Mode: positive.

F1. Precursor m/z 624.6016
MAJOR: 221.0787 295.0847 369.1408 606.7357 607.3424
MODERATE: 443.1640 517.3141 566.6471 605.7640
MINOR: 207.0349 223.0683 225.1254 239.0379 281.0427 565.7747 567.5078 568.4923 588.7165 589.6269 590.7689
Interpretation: Reads as siloxane background ion. A better scan would help confirm this. Observed at 3710 s.

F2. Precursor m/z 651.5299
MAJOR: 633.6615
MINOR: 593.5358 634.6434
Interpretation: Ion formula probably C41H72NaO4+. This ion alone may not settle the call. Observed at 3725 s.

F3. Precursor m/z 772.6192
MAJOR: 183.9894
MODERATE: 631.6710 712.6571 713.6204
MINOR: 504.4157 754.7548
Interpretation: Ion formula probably C44H87NO7P+. This ion alone may not settle the call. Observed at 3728 s.

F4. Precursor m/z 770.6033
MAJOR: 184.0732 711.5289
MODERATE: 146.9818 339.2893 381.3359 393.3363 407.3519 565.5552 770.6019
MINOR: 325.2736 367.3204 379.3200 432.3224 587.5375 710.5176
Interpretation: Ion formula probably C42H86NNaO7P+. Observed at 3731 s.
Assigned peaks: 770.6019 precursor | 711.5289 C39H77NaO7P+ loss of C3H9N | 565.5552 C37H73O3+ | 407.3519 C26H47O3+ | 393.3363 C25H45O3+ | 381.3359 C24H45O3+ | 367.3204 C23H43O3+ | 339.2893 C21H39O3+ | 325.2736 C20H37O3+ | 146.9818 C2H5NaO4P+

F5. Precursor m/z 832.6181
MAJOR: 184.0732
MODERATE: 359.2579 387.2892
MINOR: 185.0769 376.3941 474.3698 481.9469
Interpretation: Ion formula probably C49H87NO7P+. Observed at 3733 s.
Assigned peaks: 474.3698 C26H53NO4P+ | 387.2892 C25H39O3+ | 376.3941 C26H50N+ | 359.2579 C23H35O3+ | 184.0732 C5H15NO4P+

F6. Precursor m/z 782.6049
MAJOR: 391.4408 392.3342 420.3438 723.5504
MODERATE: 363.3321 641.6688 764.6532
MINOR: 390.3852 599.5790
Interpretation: Ion formula C45H85NO7P+; adduct and structure open. A better scan would help confirm this. Observed at 3742 s.

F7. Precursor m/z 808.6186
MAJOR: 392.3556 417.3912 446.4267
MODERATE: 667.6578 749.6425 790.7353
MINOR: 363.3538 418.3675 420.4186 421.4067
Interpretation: Ion formula C47H87NO7P+; adduct and structure open. A better scan would help confirm this. Observed at 3743 s.
Assigned peaks: 418.3675 C27H48NO2+

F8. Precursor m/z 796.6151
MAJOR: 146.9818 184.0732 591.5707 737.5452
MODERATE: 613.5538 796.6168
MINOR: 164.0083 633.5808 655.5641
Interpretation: Ion formula probably C44H88NNaO7P+. Observed at 3744 s.
Assigned peaks: 796.6168 precursor | 737.5452 C41H79NaO7P+ loss of C3H9N | 164.0083 C2H8NNaO4P+ | 146.9818 C2H5NaO4P+

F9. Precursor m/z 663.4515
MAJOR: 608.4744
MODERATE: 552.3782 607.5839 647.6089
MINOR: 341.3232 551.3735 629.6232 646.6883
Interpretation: Ion formula C42H64O4P+; adduct and structure open. A better scan would help confirm this. Observed at 3756 s.

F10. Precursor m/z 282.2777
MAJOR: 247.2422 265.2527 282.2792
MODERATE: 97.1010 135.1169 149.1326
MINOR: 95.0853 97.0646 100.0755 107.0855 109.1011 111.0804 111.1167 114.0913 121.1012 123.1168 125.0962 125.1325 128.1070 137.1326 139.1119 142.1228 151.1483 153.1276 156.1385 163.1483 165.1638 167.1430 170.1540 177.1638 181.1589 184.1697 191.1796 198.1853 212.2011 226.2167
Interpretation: Tentatively the lipid FA 18:1 amide (C18H35NO, [M+H]+). Observed at 3760 s.
Assigned peaks: 282.2792 precursor | 265.2527 C18H33O+ loss of NH3 | 247.2422 C18H31+ loss of H2O + NH3 | 226.2167 C14H28NO+ loss of C4H8 | 212.2011 C13H26NO+ loss of C5H10 | 198.1853 C12H24NO+ loss of C6H12 | 184.1697 C11H22NO+ loss of C7H14 | 181.1589 C12H21O+ | 170.1540 C10H20NO+ | 167.1430 C11H19O+ | 165.1638 C12H21+ | 156.1385 C9H18NO+ | 153.1276 C10H17O+ | 151.1483 C11H19+ | 149.1326 C11H17+ | 142.1228 C8H16NO+ | 139.1119 C9H15O+ | 137.1326 C10H17+ | 135.1169 C10H15+ | 128.1070 C7H14NO+ | 125.1325 C9H17+ | 125.0962 C8H13O+ | 123.1168 C9H15+ | 121.1012 C9H13+ | 114.0913 C6H12NO+ | 111.1167 C8H15+ | 111.0804 C7H11O+ | 109.1011 C8H13+ | 107.0855 C8H11+ | 100.0755 C5H10NO+ | 97.1010 C7H13+ | 97.0646 C6H9O+ | 95.0853 C7H11+

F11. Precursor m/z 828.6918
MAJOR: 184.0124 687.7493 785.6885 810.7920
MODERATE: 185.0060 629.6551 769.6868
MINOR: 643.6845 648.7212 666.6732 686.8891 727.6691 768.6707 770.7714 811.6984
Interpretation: Ion formula probably C48H94NO9+. A better scan would help confirm this. Some main peaks are unassigned, so the spectrum may be mixed. Observed at 3762 s.

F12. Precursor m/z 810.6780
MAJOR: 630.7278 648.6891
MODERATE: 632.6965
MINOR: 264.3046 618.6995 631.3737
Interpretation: Ion formula probably C48H92NO8+. Some main peaks are unassigned, so the spectrum may be mixed. Observed at 3766 s.

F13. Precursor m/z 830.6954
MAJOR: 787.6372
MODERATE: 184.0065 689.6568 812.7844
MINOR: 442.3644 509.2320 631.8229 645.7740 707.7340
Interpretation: Ion formula C48H97NO7P+; adduct and structure open. A better scan would help confirm this. Observed at 3768 s.

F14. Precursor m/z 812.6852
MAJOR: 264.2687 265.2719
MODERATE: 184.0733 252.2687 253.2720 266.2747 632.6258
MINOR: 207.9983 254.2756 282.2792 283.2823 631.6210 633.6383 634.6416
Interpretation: Tentatively the lipid PC O-40:1 (C48H96NO7P, [M+H-H2O]+). This ion alone may not settle the call. Observed at 3768 s.
Assigned peaks: 282.2792 C18H36NO+ | 264.2687 C18H34N+ | 252.2687 C17H34N+ | 184.0733 C5H15NO4P+

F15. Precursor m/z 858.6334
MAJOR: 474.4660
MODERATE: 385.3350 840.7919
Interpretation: Ion formula C51H89NO7P+; adduct and structure open. A better scan would help confirm this. Observed at 3777 s.
Assigned peaks: 474.4660 C32H60NO+ | 385.3350 C26H43NO+•

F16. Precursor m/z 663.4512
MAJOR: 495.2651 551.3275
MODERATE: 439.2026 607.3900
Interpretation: [M+H]+ of C42H63O4P; probably Tris(2,4-di-tert-butylphenyl)phosphate, CC(C)(C)c1ccc(OP(=O)(Oc2ccc(C(C)(C)C)cc2C(C)(C)C)Oc2ccc(C(C)(C)C)cc2C(C)(C)C)c(C(C)(C)C)c1 or a near isomer. Observed at 3779 s.
Assigned peaks: 607.3900 C38H56O4P+ loss of C4H8 | 551.3275 C34H48O4P+ | 495.2651 C30H40O4P+ | 439.2026 C26H32O4P+
Structure candidates for C42H63O4P [M+H]+, most likely first: Tris(2,4-di-tert-butylphenyl)phosphate, CC(C)(C)c1ccc(OP(=O)(Oc2ccc(C(C)(C)C)cc2C(C)(C)C)Oc2ccc(C(C)(C)C)cc2C(C)(C)C)c(C(C)(C)C)c1 40% | tris(3,5-ditert-butylphenyl) phosphate, CC(C)(C)c1cc(OP(=O)(Oc2cc(C(C)(C)C)cc(C(C)(C)C)c2)Oc2cc(C(C)(C)C)cc(C(C)(C)C)c2)cc(C(C)(C)C)c1 4% | other 56%

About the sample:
Source: Homo sapiens
Instrument: LTQ Orbitrap Velos
Material: Calu-3 2B4 cells
Treatment: MERS-CoV expressing RFP infection
Time: 0 hours
Method: lipidomics, positive mode
Dataset: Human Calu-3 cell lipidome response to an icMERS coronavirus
